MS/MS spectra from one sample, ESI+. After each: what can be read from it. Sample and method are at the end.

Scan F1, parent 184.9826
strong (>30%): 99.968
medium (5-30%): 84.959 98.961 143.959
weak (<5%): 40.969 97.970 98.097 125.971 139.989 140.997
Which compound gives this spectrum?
Likely inorganic or metal-containing ion. Estimated probability 0.80. It comes off at 13.4 min.

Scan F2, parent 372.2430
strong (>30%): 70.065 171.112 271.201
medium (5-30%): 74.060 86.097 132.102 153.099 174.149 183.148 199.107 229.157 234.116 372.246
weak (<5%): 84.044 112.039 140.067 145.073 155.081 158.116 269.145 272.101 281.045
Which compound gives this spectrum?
By mass alone: 86.097 C5H12N+, 74.060 C3H8NO+, 70.065 C4H8N+. Commonly read as 86.097 (leucine or isoleucine immonium), 70.065 (proline immonium), though other structures fit. No formula scored well. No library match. It comes off at 3.6 min.

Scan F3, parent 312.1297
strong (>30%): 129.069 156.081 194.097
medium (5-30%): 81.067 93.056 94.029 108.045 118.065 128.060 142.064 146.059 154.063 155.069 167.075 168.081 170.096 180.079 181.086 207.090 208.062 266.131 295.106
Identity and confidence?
By mass alone: 170.096 C12H12N+, 156.081 C11H10N+, 118.065 C8H8N+, 108.045 C6H6NO+. No formula scored well. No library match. It comes off at 4.3 min.

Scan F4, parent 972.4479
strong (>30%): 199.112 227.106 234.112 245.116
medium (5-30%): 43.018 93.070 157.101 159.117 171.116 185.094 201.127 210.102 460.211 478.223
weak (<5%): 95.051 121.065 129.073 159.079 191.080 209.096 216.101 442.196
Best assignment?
By mass alone: 171.116 C13H15+, 159.117 C12H15+, 157.101 C12H13+, 93.070 C7H9+, 43.018 C2H3O+. No formula scored well. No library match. It comes off at 5.9 min.

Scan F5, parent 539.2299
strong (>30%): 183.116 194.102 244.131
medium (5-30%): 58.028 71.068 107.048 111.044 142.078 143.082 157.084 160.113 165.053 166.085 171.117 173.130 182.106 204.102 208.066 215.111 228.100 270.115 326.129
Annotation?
By mass alone: 171.117 C13H15+, 58.028 C2H4NO+. No formula scored well. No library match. It comes off at 4.5 min.

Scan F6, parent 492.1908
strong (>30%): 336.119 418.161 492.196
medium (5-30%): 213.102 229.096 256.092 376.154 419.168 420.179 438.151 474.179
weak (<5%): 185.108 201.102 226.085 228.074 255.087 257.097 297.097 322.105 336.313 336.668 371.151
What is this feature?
Formula candidates: C28H25F3N3O2+ (94% of fragment height). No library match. It comes off at 4.4 min.

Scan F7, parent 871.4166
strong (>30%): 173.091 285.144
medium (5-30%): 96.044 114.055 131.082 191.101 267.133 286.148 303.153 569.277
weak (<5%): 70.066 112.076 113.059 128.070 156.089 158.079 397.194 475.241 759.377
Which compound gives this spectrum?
By mass alone: 173.091 C7H13N2O3+, 114.055 C5H8NO2+. No formula scored well. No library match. It comes off at 3.5 min.

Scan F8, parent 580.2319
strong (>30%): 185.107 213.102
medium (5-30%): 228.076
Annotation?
Formula candidates: C23H38N3O14+ (100% of fragment height). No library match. It comes off at 4.0 min.

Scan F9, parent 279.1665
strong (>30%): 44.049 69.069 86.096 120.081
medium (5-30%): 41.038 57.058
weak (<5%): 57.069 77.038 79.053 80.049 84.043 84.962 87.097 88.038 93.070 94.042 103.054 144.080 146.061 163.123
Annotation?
By mass alone: 86.096 C5H12N+, 69.069 C5H9+, 44.049 C2H6N+, 41.038 C3H5+. Commonly read as 86.096 (leucine or isoleucine immonium), though other structures fit. No formula scored well. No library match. It comes off at 3.4 min.

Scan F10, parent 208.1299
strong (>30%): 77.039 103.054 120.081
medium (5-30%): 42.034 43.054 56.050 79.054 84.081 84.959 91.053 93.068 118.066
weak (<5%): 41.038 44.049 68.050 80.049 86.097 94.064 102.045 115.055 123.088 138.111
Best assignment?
By mass alone: 84.081 C5H10N+, 56.050 C3H6N+, 43.054 C3H7+, 42.034 C2H4N+. No formula scored well. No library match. It comes off at 3.3 min.

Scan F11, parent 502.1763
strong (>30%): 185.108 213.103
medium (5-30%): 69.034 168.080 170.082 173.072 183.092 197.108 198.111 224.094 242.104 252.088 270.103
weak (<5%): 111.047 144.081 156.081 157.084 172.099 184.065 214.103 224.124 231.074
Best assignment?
By mass alone: 69.034 C4H5O+. No formula scored well. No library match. It comes off at 6.9 min.

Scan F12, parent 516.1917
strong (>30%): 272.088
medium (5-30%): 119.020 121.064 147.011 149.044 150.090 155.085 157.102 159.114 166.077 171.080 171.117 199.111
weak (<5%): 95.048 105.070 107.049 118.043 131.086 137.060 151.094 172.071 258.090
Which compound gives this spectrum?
By mass alone: 171.117 C13H15+, 155.085 C12H11+. No formula scored well. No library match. It comes off at 5.4 min.

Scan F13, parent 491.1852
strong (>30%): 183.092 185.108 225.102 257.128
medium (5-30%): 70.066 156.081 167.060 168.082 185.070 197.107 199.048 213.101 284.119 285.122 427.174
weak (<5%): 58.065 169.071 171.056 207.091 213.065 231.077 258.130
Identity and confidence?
By mass alone: 156.081 C11H10N+, 70.066 C4H8N+. No formula scored well. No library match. It comes off at 6.3 min.

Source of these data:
Sample origin: Penicillium atrosanguineum
Mass spectrometer: 6545 Q-TOF LC/MS
Preparation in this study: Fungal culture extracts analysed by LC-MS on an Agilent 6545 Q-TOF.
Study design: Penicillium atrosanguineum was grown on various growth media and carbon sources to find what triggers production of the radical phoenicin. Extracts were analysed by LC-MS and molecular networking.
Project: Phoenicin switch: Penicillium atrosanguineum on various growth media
